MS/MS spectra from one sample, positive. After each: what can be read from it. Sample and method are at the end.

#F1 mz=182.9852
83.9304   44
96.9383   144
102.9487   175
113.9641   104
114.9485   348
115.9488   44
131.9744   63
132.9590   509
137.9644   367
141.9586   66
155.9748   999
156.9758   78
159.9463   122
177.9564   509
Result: Likely inorganic or metal-containing ion. Retention time: 612 s.

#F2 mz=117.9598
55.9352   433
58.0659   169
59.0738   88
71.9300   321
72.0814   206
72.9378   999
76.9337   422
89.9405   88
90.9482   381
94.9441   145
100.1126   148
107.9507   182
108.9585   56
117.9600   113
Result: Likely inorganic or metal-containing ion. Retention time: 613 s.

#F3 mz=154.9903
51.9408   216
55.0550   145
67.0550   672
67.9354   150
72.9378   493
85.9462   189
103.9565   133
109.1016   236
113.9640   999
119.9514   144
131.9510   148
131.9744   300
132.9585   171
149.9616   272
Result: Reads as iron adduct ion (FeC4H7N2O+). Retention time: 613 s.

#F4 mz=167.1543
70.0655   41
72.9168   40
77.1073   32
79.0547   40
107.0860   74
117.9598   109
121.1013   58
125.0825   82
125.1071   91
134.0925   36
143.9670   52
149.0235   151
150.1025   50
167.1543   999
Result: Ion formula probably C10H19N2+. A better scan would help confirm this. Retention time: 613 s.

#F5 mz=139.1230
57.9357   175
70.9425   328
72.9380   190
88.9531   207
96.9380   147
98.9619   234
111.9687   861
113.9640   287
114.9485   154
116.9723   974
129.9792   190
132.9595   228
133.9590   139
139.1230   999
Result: Ion formula probably C8H15N2+. This spectrum alone may not be enough to confirm it. Much of the strong signal is not assigned to this ion. Retention time: 613 s.

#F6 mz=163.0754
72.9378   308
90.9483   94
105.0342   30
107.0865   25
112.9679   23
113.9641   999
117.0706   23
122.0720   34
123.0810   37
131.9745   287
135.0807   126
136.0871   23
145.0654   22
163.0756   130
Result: Ion formula probably C10H11O2+. Much of the strong signal is not assigned to this ion. Retention time: 625 s.

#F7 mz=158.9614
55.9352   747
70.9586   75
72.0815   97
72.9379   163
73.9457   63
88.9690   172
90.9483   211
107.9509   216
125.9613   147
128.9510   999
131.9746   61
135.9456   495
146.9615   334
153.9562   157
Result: Likely inorganic or metal-containing ion. Retention time: 626 s.

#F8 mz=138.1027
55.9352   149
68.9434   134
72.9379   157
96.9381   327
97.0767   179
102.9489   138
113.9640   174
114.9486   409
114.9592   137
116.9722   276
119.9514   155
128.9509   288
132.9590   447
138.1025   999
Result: Ion formula probably C7H12N3+. Much of the strong signal is not assigned to this ion. Retention time: 627 s.

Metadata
Acquired on: Q Exactive
Run type: blank
Data set: samples run for paper
